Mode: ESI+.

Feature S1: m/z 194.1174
135.044 : 1.00 <C8H7O2+ (loss of C3H9N)>,
194.117 : 0.99 <C11H16NO2+ (precursor)>,
58.065 : 0.25 <C3H8N+>,
107.049 : 0.20 <C7H7O+ (loss of C4H9NO)>,
149.059 : 0.10 <C9H9O2+ (loss of C2H7N)>,
104.071 : 0.05 <C4H10NO2+ (loss of C7H6)>,
81.927 : 0.03
-> Tentatively (4-carboxyphenyl)methyl-trimethylazanium, C[N+](C)(C)Cc1ccc(C(=O)O)cc1 (C11H16NO2, [M]+). It comes off at 8.7 min.
Ranked candidates for C11H16NO2 [M]+: (4-carboxyphenyl)methyl-trimethylazanium, C[N+](C)(C)Cc1ccc(C(=O)O)cc1 (0.57) | (3-carboxyphenyl)methyl-trimethylazanium, C[N+](C)(C)Cc1cccc(C(=O)O)c1 (0.06) | other (0.37)

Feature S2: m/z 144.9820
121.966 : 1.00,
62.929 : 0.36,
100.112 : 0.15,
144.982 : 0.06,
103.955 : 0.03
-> Reads as inorganic or metal-containing ion. It comes off at 8.7 min.

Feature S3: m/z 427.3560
165.091 : 1.00 <C10H13O2+>,
69.070 : 0.31 <C5H9+>,
427.356 : 0.22 <C29H47O2+ (precursor)>,
55.054 : 0.12 <C4H7+>,
205.122 : 0.12 <C13H17O2+>,
137.096 : 0.10 <C9H13O+>,
95.085 : 0.10 <C7H11+>,
177.090 : 0.09 <C11H13O2+>,
81.070 : 0.09 <C6H9+>,
83.085 : 0.09 <C6H11+>
-> Likely formula C29H46O2 ([M+H]+, ion C29H47O2+). Likely class: Prenol lipids. It comes off at 8.7 min.
Ranked candidates for C29H46O2 [M+H]+: CC(C)=CCCC(C)=CCCC(C)CCCC1(C)CCc2c(C)c(O)c(C)c(C)c2O1 (0.49) | other (0.51)

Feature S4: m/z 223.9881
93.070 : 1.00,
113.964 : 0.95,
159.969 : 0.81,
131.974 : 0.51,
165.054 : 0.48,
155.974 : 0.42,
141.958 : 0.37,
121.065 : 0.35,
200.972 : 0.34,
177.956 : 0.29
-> Reads as inorganic or metal-containing ion. It comes off at 8.7 min.

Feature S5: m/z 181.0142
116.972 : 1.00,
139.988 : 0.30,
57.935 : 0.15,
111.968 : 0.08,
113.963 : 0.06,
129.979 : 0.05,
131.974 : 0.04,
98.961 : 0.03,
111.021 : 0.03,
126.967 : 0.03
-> Reads as inorganic or metal-containing ion. It comes off at 8.7 min.

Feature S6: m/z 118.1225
118.122 : 1.00 <C6H16NO+ (precursor)>,
100.112 : 0.44 <C6H14N+ (loss of H2O)>,
72.081 : 0.24 <C4H10N+ (loss of C2H6O)>,
59.073 : 0.08,
58.065 : 0.08 <C3H8N+ (loss of C3H8O)>,
74.096 : 0.07 <C4H12N+ (loss of C2H4O)>,
55.054 : 0.01,
95.049 : 0.01
-> Likely N,N-Diethylethanolamine, CCN(CC)CCO (C6H15NO, [M+H]+). Likely class: Organonitrogen compounds. It comes off at 8.7 min.
Ranked candidates for C6H15NO [M+H]+: N,N-Diethylethanolamine, CCN(CC)CCO (0.89) | other (0.11)

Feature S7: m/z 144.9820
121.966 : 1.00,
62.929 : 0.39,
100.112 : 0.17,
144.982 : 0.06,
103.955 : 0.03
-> Reads as inorganic or metal-containing ion. It comes off at 8.7 min.

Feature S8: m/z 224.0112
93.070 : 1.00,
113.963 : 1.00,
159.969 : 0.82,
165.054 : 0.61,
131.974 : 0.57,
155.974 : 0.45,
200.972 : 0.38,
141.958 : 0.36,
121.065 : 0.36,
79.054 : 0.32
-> Reads as inorganic or metal-containing ion. A better scan would help confirm this. It comes off at 8.7 min.

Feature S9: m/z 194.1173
194.117 : 1.00 <C11H16NO2+ (precursor)>,
135.044 : 0.95 <C8H7O2+ (loss of C3H9N)>,
58.065 : 0.18 <C3H8N+>,
107.049 : 0.15 <C7H7O+ (loss of C4H9NO)>,
149.060 : 0.06 <C9H9O2+ (loss of C2H7N)>,
71.907 : 0.03,
70.924 : 0.03
-> Tentatively (4-carboxyphenyl)methyl-trimethylazanium, C[N+](C)(C)Cc1ccc(C(=O)O)cc1 (C11H16NO2, [M]+). It comes off at 8.7 min.
Ranked candidates for C11H16NO2 [M]+: (4-carboxyphenyl)methyl-trimethylazanium, C[N+](C)(C)Cc1ccc(C(=O)O)cc1 (0.57) | (3-carboxyphenyl)methyl-trimethylazanium, C[N+](C)(C)Cc1cccc(C(=O)O)c1 (0.06) | other (0.37)

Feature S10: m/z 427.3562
165.091 : 1.00 <C10H13O2+>,
69.070 : 0.31 <C5H9+>,
427.357 : 0.18 <C29H47O2+ (precursor)>,
247.095 : 0.17,
149.096 : 0.13 <C10H13O+>,
83.085 : 0.13 <C6H11+>,
95.085 : 0.13 <C7H11+>,
81.070 : 0.12 <C6H9+>,
55.054 : 0.12 <C4H7+>,
303.160 : 0.11
-> Likely formula C29H46O2 ([M+H]+, ion C29H47O2+). Likely class: Prenol lipids. It comes off at 8.7 min.
Ranked candidates for C29H46O2 [M+H]+: CC(C)=CCCC(C)=CCCC(C)CCCC1(C)CCc2c(C)c(O)c(C)c(C)c2O1 (0.49) | other (0.51)

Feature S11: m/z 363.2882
363.289 : 1.00 <C23H39O3+ (precursor)>,
179.143 : 0.47 <C12H19O+>,
123.080 : 0.44 <C8H11O+>,
109.065 : 0.11 <C7H9O+>,
55.054 : 0.07 <C4H7+>
-> Ion formula probably C23H39O3+. It comes off at 8.7 min.
Ranked candidates for C23H38O3 [M+H]+: CCCCCCCCC1CC(=O)C2OC3(CC4CCC3(C)C4(C)C)OC12 (0.07) | CCCCCc1oc(C=CCCCCCCCCCC(=O)O)c(C)c1C (in silico) (0.06) | CCCCCCC=CC1CCC(=O)C1CC=CCCCC(=O)OC(C)C (0.04) | methyl 11-(3,4-dimethyl-5-pentylfuran-2-yl)undec-10-enoate, CCCCCc1oc(C=CCCCCCCCCC(=O)OC)c(C)c1C (0.03) | other (0.80)

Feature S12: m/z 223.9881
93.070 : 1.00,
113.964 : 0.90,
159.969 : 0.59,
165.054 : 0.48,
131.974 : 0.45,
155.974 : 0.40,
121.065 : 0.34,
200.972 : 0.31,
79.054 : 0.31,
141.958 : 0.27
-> Reads as inorganic or metal-containing ion. It comes off at 8.7 min.

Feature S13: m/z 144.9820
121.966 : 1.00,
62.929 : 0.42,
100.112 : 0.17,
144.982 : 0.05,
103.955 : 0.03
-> Reads as inorganic or metal-containing ion. It comes off at 8.8 min.

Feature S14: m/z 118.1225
118.122 : 1.00 <C6H16NO+ (precursor)>,
100.112 : 0.46 <C6H14N+ (loss of H2O)>,
72.081 : 0.21 <C4H10N+ (loss of C2H6O)>,
59.073 : 0.07,
58.065 : 0.07 <C3H8N+ (loss of C3H8O)>,
74.096 : 0.06 <C4H12N+ (loss of C2H4O)>,
55.054 : 0.02 <C4H7+ (loss of C2H9NO)>,
73.065 : 0.02,
86.096 : 0.01,
101.059 : 0.01
-> Likely N,N-Diethylethanolamine, CCN(CC)CCO (C6H15NO, [M+H]+). Likely class: Organonitrogen compounds. It comes off at 8.8 min.
Ranked candidates for C6H15NO [M+H]+: N,N-Diethylethanolamine, CCN(CC)CCO (0.88) | other (0.12)

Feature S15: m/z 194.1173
135.044 : 1.00 <C8H7O2+ (loss of C3H9N)>,
194.117 : 0.91 <C11H16NO2+ (precursor)>,
58.065 : 0.24 <C3H8N+>,
107.049 : 0.20 <C7H7O+ (loss of C4H9NO)>,
149.059 : 0.12 <C9H9O2+ (loss of C2H7N)>,
59.049 : 0.05 <C3H7O+>,
91.067 : 0.05,
78.980 : 0.04,
104.070 : 0.04
-> Tentatively (4-carboxyphenyl)methyl-trimethylazanium, C[N+](C)(C)Cc1ccc(C(=O)O)cc1 (C11H16NO2, [M]+). It comes off at 8.8 min.
Ranked candidates for C11H16NO2 [M]+: (4-carboxyphenyl)methyl-trimethylazanium, C[N+](C)(C)Cc1ccc(C(=O)O)cc1 (0.56) | (3-carboxyphenyl)methyl-trimethylazanium, C[N+](C)(C)Cc1cccc(C(=O)O)c1 (0.06) | other (0.38)

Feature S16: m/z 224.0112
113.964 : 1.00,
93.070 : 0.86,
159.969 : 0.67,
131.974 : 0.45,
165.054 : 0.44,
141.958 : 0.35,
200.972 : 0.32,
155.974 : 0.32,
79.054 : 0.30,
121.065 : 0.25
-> Reads as inorganic or metal-containing ion. A better scan would help confirm this. It comes off at 8.8 min.

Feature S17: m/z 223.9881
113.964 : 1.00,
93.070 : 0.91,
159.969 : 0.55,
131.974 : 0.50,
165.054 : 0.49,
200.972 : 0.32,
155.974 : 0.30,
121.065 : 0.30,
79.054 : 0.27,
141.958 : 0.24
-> Reads as inorganic or metal-containing ion. It comes off at 8.8 min.

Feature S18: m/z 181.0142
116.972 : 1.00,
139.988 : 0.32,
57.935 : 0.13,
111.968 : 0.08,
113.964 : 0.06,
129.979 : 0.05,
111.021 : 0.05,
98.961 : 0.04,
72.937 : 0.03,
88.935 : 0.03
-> Reads as inorganic or metal-containing ion. It comes off at 8.8 min.

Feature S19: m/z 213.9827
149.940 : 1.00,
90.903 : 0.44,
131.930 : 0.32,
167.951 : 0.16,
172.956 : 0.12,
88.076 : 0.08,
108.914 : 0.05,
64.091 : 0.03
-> Reads as inorganic or metal-containing ion. It comes off at 8.8 min.

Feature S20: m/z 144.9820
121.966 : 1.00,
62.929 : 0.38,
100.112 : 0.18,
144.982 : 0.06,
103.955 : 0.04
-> Reads as inorganic or metal-containing ion. It comes off at 8.8 min.

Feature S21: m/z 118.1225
118.122 : 1.00 <C6H16NO+ (precursor)>,
100.112 : 0.46 <C6H14N+ (loss of H2O)>,
72.081 : 0.19 <C4H10N+ (loss of C2H6O)>,
74.096 : 0.07 <C4H12N+ (loss of C2H4O)>,
58.065 : 0.06 <C3H8N+ (loss of C3H8O)>,
59.073 : 0.04,
55.054 : 0.03 <C4H7+ (loss of C2H9NO)>,
73.065 : 0.02
-> Likely N,N-Diethylethanolamine, CCN(CC)CCO (C6H15NO, [M+H]+). Likely class: Organonitrogen compounds. It comes off at 8.9 min.
Ranked candidates for C6H15NO [M+H]+: N,N-Diethylethanolamine, CCN(CC)CCO (0.89) | other (0.11)

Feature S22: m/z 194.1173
135.044 : 1.00 <C8H7O2+ (loss of C3H9N)>,
194.117 : 0.98 <C11H16NO2+ (precursor)>,
58.065 : 0.24 <C3H8N+>,
107.049 : 0.16 <C7H7O+ (loss of C4H9NO)>,
59.049 : 0.10 <C3H7O+>,
66.084 : 0.03
-> Tentatively (4-carboxyphenyl)methyl-trimethylazanium, C[N+](C)(C)Cc1ccc(C(=O)O)cc1 (C11H16NO2, [M]+). It comes off at 8.9 min.
Ranked candidates for C11H16NO2 [M]+: (4-carboxyphenyl)methyl-trimethylazanium, C[N+](C)(C)Cc1ccc(C(=O)O)cc1 (0.57) | (3-carboxyphenyl)methyl-trimethylazanium, C[N+](C)(C)Cc1cccc(C(=O)O)c1 (0.06) | other (0.37)

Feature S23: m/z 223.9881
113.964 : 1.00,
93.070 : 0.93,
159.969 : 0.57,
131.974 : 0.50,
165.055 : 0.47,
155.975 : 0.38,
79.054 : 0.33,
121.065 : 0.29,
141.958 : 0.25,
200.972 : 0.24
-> Reads as inorganic or metal-containing ion. It comes off at 8.9 min.

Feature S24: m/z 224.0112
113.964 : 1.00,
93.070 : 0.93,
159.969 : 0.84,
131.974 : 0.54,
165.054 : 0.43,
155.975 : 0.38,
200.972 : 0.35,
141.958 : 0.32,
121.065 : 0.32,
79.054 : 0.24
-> Reads as inorganic or metal-containing ion. A better scan would help confirm this. It comes off at 8.9 min.

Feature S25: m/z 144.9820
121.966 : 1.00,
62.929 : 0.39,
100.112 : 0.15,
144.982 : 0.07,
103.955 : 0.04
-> Reads as inorganic or metal-containing ion. It comes off at 8.9 min.

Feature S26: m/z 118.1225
118.122 : 1.00 <C6H16NO+ (precursor)>,
100.112 : 0.47 <C6H14N+ (loss of H2O)>,
72.081 : 0.22 <C4H10N+ (loss of C2H6O)>,
74.096 : 0.06 <C4H12N+ (loss of C2H4O)>,
58.065 : 0.06 <C3H8N+ (loss of C3H8O)>,
59.073 : 0.05,
55.054 : 0.03 <C4H7+ (loss of C2H9NO)>
-> Likely N,N-Diethylethanolamine, CCN(CC)CCO (C6H15NO, [M+H]+). Likely class: Organonitrogen compounds. It comes off at 8.9 min.
Ranked candidates for C6H15NO [M+H]+: N,N-Diethylethanolamine, CCN(CC)CCO (0.89) | other (0.11)

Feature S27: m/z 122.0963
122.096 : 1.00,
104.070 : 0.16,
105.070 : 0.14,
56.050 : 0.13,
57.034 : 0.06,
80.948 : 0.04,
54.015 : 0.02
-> The ion is C8H12N+. It comes off at 8.9 min.

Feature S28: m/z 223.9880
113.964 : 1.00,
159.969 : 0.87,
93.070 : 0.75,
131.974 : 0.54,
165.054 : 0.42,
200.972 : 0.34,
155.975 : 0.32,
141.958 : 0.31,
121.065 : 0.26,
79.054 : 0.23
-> Reads as inorganic or metal-containing ion. It comes off at 8.9 min.

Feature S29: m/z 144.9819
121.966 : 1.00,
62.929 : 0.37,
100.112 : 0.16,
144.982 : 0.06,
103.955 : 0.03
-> Reads as inorganic or metal-containing ion. It comes off at 9.0 min.

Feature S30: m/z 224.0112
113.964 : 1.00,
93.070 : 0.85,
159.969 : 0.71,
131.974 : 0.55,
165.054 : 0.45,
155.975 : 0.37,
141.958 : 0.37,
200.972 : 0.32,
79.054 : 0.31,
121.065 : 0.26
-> Reads as inorganic or metal-containing ion. A better scan would help confirm this. It comes off at 9.0 min.

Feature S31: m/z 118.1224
118.122 : 1.00 <C6H16NO+ (precursor)>,
100.112 : 0.48 <C6H14N+ (loss of H2O)>,
72.081 : 0.17 <C4H10N+ (loss of C2H6O)>,
74.096 : 0.05 <C4H12N+ (loss of C2H4O)>,
58.065 : 0.05 <C3H8N+ (loss of C3H8O)>,
59.073 : 0.04,
55.054 : 0.02,
73.065 : 0.01,
90.091 : 0.01
-> Likely N,N-Diethylethanolamine, CCN(CC)CCO (C6H15NO, [M+H]+). Likely class: Organonitrogen compounds. It comes off at 9.0 min.
Ranked candidates for C6H15NO [M+H]+: N,N-Diethylethanolamine, CCN(CC)CCO (0.89) | other (0.11)

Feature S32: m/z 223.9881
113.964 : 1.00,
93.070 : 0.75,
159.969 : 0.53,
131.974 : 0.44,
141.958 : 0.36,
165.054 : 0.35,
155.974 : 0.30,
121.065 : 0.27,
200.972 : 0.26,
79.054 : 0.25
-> Reads as inorganic or metal-containing ion. It comes off at 9.0 min.

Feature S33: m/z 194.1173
194.117 : 1.00 <C11H16NO2+ (precursor)>,
135.044 : 0.93 <C8H7O2+ (loss of C3H9N)>,
58.065 : 0.25 <C3H8N+>,
107.049 : 0.15 <C7H7O+ (loss of C4H9NO)>,
149.060 : 0.11 <C9H9O2+ (loss of C2H7N)>,
59.049 : 0.06 <C3H7O+>,
169.201 : 0.06,
100.963 : 0.05,
100.954 : 0.05
-> Tentatively (4-carboxyphenyl)methyl-trimethylazanium, C[N+](C)(C)Cc1ccc(C(=O)O)cc1 (C11H16NO2, [M]+). It comes off at 9.0 min.
Ranked candidates for C11H16NO2 [M]+: (4-carboxyphenyl)methyl-trimethylazanium, C[N+](C)(C)Cc1ccc(C(=O)O)cc1 (0.56) | (3-carboxyphenyl)methyl-trimethylazanium, C[N+](C)(C)Cc1cccc(C(=O)O)c1 (0.06) | other (0.38)

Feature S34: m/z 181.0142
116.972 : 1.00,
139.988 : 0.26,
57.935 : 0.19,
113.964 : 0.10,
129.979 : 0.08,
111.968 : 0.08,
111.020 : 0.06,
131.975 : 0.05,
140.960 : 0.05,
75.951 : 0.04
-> Reads as inorganic or metal-containing ion. It comes off at 9.0 min.

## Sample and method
Source: Mus musculus
Instrument: Q Exactive
Preparation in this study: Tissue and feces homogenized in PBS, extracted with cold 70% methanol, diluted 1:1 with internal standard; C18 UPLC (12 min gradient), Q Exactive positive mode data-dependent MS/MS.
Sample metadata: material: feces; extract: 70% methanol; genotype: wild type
Data set: BAAT knockout mouse metabolome
